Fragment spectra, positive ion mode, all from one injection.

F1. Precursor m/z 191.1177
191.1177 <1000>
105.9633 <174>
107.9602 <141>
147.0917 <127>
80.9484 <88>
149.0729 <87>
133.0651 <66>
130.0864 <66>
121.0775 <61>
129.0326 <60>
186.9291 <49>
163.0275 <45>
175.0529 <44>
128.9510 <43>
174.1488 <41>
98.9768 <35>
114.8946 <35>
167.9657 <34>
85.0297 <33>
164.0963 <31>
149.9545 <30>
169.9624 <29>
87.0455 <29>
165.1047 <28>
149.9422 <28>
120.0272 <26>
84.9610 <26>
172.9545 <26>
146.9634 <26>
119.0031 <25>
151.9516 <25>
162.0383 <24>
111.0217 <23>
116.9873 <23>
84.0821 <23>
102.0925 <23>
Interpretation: Best ion formula, uncertain: C11H15N2O+. Elutes at 21 s.

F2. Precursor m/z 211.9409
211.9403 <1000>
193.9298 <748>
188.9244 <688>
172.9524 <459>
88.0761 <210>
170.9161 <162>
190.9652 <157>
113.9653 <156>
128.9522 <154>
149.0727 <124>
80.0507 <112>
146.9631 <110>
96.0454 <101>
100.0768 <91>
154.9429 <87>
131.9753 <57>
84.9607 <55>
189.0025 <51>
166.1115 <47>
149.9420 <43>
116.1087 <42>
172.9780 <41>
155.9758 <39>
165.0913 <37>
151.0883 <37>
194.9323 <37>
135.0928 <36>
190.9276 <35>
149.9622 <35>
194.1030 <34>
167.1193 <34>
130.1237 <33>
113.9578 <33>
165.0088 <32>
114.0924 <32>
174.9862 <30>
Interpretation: Reads as iron adduct ion (FeC3H7NO4Cl+). Elutes at 23 s.

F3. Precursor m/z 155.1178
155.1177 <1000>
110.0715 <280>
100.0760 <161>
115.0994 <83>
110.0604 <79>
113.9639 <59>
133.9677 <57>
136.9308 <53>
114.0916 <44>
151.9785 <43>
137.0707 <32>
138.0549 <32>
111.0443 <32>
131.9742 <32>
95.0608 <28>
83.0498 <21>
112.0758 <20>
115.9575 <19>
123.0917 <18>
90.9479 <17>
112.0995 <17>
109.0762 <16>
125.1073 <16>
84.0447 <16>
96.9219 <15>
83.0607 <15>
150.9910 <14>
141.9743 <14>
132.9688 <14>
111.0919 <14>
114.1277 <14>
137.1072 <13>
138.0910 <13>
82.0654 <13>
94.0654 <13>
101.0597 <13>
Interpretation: Likely formula C8H14N2O ([M+H]+, ion C8H15N2O+). Elutes at 21 s.
Peak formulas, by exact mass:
  82.0654 C5H8N+ loss of C3H7NO
  83.0498 C5H7O+ loss of C3H8N2
  83.0607 C4H7N2+ loss of C4H8O
  84.0447 C4H6NO+ loss of C4H9N
  94.0654 C6H8N+ loss of C2H7NO
  95.0608 C5H7N2+ loss of C3H8O
  100.0760 C5H10NO+ loss of C3H5N
  109.0762 C6H9N2+ loss of C2H6O
  110.0604 C6H8NO+ loss of C2H7N
  111.0919 C6H11N2+ loss of C2H4O
  112.0758 C6H10NO+ loss of C2H5N
  114.0916 C6H12NO+ loss of C2H3N
  123.0917 C7H11N2+ loss of CH4O
  125.1073 C7H13N2+ loss of CH2O
  137.1072 C8H13N2+ loss of H2O
  138.0910 C8H12NO+ loss of NH3
  155.1177 C8H15N2O+ (precursor)

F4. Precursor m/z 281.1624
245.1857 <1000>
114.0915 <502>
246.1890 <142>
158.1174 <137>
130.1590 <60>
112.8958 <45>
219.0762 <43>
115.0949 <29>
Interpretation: Neutral losses: HCl to 245.1857. Small ions: 130.1590 C8H20N+. Elutes at 21 s.

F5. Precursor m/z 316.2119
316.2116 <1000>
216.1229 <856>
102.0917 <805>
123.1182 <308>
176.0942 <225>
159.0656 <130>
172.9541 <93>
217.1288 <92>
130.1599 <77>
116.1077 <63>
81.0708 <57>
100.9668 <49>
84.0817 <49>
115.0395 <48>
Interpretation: Tentatively COC(=O)CCC(=O)OCCN1C(C)(C)CC(O)CC1(C)C (C16H29NO5, [M+H]+). Elutes at 23 s.
Ranked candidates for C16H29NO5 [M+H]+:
  COC(=O)CCC(=O)OCCN1C(C)(C)CC(O)CC1(C)C 61%
  C=C(CC(=O)OC)OOCCN1C(C)(C)CC(O)CC1(C)C 7%
  COC(=O)CCC(=O)OCCN1C(C)(C)CCC(O)C1(C)C 5%
  not listed 27%
Peak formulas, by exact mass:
  81.0708 C6H9+
  84.0817 C5H10N+
  102.0917 C5H12NO+
  115.0395 C5H7O3+
  116.1077 C6H14NO+
  123.1182 C9H15+
  130.1599 C8H20N+
  159.0656 C7H11O4+
  176.0942 C7H14NO4+
  216.1229 C10H18NO4+
  316.2116 C16H30NO5+ (precursor)

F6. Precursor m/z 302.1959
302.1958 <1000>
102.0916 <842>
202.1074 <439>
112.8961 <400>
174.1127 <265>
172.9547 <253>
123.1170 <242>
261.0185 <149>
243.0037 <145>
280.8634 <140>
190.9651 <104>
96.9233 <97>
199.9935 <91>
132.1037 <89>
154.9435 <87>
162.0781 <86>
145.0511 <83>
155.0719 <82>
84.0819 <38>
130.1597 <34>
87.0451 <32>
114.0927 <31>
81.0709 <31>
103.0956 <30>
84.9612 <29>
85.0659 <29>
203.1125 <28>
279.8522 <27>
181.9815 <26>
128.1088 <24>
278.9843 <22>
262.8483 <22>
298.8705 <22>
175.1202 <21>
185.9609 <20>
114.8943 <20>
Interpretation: Best ion formula, uncertain: C15H28NO5+. Elutes at 22 s.
Peak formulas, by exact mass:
  84.0819 C5H10N+
  102.0916 C5H12NO+
  123.1170 C9H15+
  130.1597 C8H20N+
  132.1037 C6H14NO2+
  145.0511 C6H9O4+
  162.0781 C6H12NO4+
  174.1127 C8H16NO3+
  202.1074 C9H16NO4+
  302.1958 C15H28NO5+ (precursor)

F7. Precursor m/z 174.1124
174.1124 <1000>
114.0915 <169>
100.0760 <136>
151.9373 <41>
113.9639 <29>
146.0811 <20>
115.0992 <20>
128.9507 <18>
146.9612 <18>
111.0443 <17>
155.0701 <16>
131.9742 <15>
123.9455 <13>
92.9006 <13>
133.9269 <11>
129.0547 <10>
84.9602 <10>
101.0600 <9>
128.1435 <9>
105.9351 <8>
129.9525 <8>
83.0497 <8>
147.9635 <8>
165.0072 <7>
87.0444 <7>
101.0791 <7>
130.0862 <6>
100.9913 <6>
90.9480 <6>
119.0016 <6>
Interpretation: Likely formula C8H15NO3 ([M+H]+, ion C8H16NO3+). Elutes at 24 s.
Peak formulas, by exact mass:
  83.0497 C5H7O+ loss of C3H9NO2
  87.0444 C4H7O2+ loss of C4H9NO
  100.0760 C5H10NO+ loss of C3H6O2
  101.0600 C5H9O2+ loss of C3H7NO
  111.0443 C6H7O2+ loss of C2H9NO
  114.0915 C6H12NO+ loss of C2H4O2
  129.0547 C6H9O3+ loss of C2H7N
  146.0811 C6H12NO3+ loss of C2H4
  174.1124 C8H16NO3+ (precursor)

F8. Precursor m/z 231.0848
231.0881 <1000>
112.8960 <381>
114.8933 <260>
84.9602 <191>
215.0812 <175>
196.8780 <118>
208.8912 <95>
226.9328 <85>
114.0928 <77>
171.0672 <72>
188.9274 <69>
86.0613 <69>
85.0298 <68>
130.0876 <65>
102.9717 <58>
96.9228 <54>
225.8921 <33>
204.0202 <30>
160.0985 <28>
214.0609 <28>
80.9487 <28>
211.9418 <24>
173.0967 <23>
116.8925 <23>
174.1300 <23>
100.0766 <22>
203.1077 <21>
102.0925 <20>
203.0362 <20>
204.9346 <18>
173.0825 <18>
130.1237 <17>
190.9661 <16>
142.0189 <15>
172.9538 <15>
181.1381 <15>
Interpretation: Best ion formula, uncertain: C9H12N4NaO2+. This ion alone may not settle the call. Elutes at 20 s.

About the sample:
Organism: Homo sapiens
Mass spectrometer: Q Exactive
Preparation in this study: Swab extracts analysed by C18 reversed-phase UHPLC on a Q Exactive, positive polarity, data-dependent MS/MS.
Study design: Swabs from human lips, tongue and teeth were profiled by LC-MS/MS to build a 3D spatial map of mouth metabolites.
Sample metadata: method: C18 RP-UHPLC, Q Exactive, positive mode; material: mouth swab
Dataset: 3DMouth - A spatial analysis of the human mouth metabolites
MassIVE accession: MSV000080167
